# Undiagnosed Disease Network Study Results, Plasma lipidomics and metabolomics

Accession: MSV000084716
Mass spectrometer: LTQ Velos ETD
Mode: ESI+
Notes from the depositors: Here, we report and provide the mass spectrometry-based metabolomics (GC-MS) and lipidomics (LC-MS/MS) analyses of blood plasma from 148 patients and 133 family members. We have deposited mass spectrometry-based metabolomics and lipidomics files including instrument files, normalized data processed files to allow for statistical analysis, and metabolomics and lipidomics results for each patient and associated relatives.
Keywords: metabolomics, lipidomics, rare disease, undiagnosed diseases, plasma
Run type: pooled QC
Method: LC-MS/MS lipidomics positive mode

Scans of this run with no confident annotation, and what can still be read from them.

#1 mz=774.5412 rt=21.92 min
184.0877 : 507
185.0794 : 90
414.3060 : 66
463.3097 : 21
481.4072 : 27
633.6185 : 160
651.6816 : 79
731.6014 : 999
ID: Ion formula probably C43H78NNaO7P+. A better scan would help confirm this. Much of the strong signal is not assigned to this ion.

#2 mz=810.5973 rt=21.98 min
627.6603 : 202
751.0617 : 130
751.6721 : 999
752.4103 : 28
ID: The ion is C44H86NNaO8P+. A better scan would help confirm this. Much of the strong signal is not assigned to this ion.

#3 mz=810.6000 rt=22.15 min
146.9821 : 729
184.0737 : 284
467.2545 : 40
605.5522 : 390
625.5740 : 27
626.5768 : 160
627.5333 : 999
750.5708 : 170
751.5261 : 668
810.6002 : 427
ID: Ion formula probably C44H86NNaO8P+. A better scan would help confirm this.
Peak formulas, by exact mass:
146.9821 = C2H5NaO4P+
605.5522 = C39H73O4+
751.5261 = C41H77NaO8P+
810.6002 = C44H86NNaO8P+ (precursor)
